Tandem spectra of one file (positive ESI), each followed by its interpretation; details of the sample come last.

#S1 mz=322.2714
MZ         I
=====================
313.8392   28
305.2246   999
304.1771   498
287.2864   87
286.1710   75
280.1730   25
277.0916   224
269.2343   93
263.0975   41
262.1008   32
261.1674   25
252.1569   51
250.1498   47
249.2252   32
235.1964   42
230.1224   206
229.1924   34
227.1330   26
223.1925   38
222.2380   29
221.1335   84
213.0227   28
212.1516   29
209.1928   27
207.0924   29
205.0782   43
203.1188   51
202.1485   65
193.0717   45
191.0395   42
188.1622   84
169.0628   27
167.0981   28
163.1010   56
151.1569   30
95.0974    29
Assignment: Tentative composition C20H36NO2+. Some main peaks are unassigned, so the spectrum may be mixed. RT 1228 s.

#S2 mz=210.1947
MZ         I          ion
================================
210.1952   351        C12H24N3+ precursor
193.1684   156        C12H21N2+
193.1413   20
192.1365   62
182.1031   37
176.1416   30
168.0987   39
168.0858   42
164.1061   97
153.1376   999        C9H17N2+
153.1090   94
152.1061   59
151.1226   31
150.1270   43         C10H16N+
150.0903   142
149.1189   124        C10H15N+•
148.1113   85
138.1269   512        C9H16N+
113.1068   72         C6H13N2+
98.0960    244        C6H12N+
96.0803    69         C6H10N+
Assignment: C12H24N3+; most likely C12H23N3 as [M+H]+. No structure assigned. Estimated probability 0.84. RT 1228 s.

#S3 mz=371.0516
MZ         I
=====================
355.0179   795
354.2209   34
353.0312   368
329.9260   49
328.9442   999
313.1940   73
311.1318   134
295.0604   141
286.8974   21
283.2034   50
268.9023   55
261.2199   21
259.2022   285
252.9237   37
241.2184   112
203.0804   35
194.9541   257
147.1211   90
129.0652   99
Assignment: Likely metal adduct ion. This scan alone may not settle the call. Estimated probability 0.76. RT 1231 s.

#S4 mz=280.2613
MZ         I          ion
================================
280.2617   999        C18H34NO+ precursor
263.2350   989        C18H31O+
245.2247   727        C18H29+
221.2249   57         C16H29+
198.1838   53         C12H24NO+
189.1624   65
184.1683   60         C11H22NO+
179.1781   92         C13H23+
175.1468   95
170.1528   55         C10H20NO+
167.1419   35
165.1627   109        C12H21+
163.1470   88         C12H19+
161.1313   89
156.1373   59         C9H18NO+
151.1470   85         C11H19+
151.1107   36
149.1314   109        C11H17+
147.1159   93         C11H15+
142.1217   73         C8H16NO+
139.1107   36
137.1316   83         C10H17+
135.1159   94         C10H15+
133.1003   92         C10H13+
128.1062   102        C7H14NO+
123.1161   146        C9H15+
121.1004   89         C9H13+
119.0848   46         C9H11+
114.0907   102        C6H12NO+
111.1162   45         C8H15+
111.0799   37
109.1006   191        C8H13+
107.0850   36
100.0751   47         C5H10NO+
97.1006    86         C7H13+
95.0850    187        C7H11+
Assignment: Tentatively the lipid FA 18:2 amide (C18H33NO, [M+H]+). Estimated probability 0.67. RT 1239 s.

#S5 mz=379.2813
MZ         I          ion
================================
379.2819   635        C23H39O4+ precursor
361.2721   71         C23H37O3+
305.2454   228        C20H33O2+
287.2348   999        C20H31O+
269.2245   445        C20H29+
259.2402   173        C19H31+
259.2035   39
245.2247   164        C18H29+
203.1779   325        C15H23+
203.1417   62         C14H19O+
201.1623   42         C15H21+
199.1466   69         C15H19+
191.1780   65         C14H23+
189.1623   170        C14H21+
189.1259   54         C13H17O+
187.1468   51         C14H19+
185.1311   93         C14H17+
177.1625   75         C13H21+
175.1468   129        C13H19+
173.1311   48         C13H17+
171.1155   81         C13H15+
163.1471   58         C12H19+
161.1313   81         C12H17+
149.1314   42         C11H17+
147.1158   66         C11H15+
145.1001   38
135.1159   58         C10H15+
133.1004   98         C10H13+
131.0846   41         C10H11+
121.1004   146        C9H13+
119.0848   94         C9H11+
109.1005   40
107.0849   44         C8H11+
105.0693   41         C8H9+
95.0850    60         C7H11+
93.0693    38
Assignment: C23H39O4+; most likely C23H38O4 as [M+H]+. No structure assigned. Estimated probability 1.00. RT 1246 s.

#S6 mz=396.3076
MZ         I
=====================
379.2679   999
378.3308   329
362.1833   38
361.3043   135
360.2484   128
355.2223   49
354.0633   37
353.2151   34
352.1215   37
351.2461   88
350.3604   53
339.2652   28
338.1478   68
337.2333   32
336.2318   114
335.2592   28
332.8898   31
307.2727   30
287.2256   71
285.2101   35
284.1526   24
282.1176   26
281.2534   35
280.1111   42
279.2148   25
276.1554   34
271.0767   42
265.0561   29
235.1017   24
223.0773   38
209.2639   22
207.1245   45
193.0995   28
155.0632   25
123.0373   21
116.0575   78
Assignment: Tentative composition C23H42NO4+. RT 1246 s.

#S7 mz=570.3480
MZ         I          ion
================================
570.3474   51         C28H54NNaO7P+ precursor
511.2755   999        C25H45NaO7P+
365.3025   55         C23H41O3+
184.0717   27
146.9807   140        C2H5NaO4P+
104.1064   518        C5H14NO+
Assignment: Tentatively the lipid LPC 20:2 (C28H54NO7P, [M+Na]+). Estimated probability 0.54. RT 1251 s.

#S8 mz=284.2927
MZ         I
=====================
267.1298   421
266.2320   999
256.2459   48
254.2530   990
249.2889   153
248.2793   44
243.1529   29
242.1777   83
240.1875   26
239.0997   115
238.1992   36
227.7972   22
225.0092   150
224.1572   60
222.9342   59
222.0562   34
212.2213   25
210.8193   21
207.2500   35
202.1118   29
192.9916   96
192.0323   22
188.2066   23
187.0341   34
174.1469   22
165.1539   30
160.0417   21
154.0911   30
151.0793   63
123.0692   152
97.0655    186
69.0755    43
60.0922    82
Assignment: Tentative composition C18H38NO+. Some main peaks are unassigned, so the spectrum may be mixed. RT 1252 s.

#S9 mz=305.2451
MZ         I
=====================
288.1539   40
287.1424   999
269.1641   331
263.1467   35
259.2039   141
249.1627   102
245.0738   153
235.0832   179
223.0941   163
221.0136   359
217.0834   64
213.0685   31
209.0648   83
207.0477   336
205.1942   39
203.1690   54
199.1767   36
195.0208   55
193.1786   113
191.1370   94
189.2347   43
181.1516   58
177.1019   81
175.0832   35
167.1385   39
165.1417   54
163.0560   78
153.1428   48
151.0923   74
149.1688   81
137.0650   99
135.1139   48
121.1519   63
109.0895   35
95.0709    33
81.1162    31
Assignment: Tentative composition C20H33O2+. Some main peaks are unassigned, so the spectrum may be mixed. RT 1255 s.

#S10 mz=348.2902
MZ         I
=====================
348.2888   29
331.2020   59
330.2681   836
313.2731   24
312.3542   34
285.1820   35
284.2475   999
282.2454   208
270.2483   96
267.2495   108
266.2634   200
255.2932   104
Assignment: Composition C19H42NO2S+; not identified further. This scan alone may not settle the call. Some main peaks are unassigned, so the spectrum may be mixed. RT 1257 s.

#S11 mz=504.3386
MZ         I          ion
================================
504.3412   234        C24H52NNaO6P+ precursor
445.2662   999        C21H43NaO6P+
104.1065   360        C5H14NO+
Assignment: Tentatively the lipid LPC O-16:0 (C24H52NO6P, [M+Na]+). Estimated probability 0.63. RT 1258 s.

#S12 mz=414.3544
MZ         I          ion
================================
397.3237   22
396.2926   32
356.2718   34
355.2810   999        C21H39O4+
253.1828   107
84.9967    36
Assignment: Tentative composition C24H48NO4+. Estimated probability 0.88. RT 1261 s.

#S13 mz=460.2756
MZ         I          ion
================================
460.2773   143        C21H44NNaO6P+ precursor
417.2346   999        C19H39NaO6P+
399.2245   46         C19H37NaO5P+
195.0015   30
176.9910   104        C3H7NaO5P+
145.9967   29
Assignment: Likely the lipid LPE O-16:1 (C21H44NO6P, [M+Na]+). Estimated probability 0.73. RT 1261 s.

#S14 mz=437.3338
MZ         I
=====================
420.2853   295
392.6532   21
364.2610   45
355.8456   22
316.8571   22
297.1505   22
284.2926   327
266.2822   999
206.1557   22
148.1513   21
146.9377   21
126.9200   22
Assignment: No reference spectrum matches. Tentative formulas, best first: C25H45N2O4+ (score 0.27, explains 40%). RT 1263 s.

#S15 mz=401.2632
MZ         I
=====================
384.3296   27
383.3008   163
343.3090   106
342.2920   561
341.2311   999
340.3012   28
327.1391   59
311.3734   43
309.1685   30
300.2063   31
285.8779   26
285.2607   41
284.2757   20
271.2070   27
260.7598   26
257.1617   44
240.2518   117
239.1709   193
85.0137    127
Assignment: Composition C23H38NaO4+; not identified further. This ion alone may not settle the call. RT 1264 s.

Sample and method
Species: Mus musculus
Preparation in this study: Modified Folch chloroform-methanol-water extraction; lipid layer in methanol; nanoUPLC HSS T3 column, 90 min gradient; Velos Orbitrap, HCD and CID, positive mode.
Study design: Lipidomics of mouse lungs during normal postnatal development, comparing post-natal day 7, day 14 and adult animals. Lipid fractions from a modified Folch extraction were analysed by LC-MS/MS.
Sample: material: lung; method: LC-MS/MS lipidomics, HSS T3 column, Velos Orbitrap, positive mode; strain: C57BL/6J
Study: Lipidomics reveals dramatic lipid compositional changes in the maturing postnatal lung
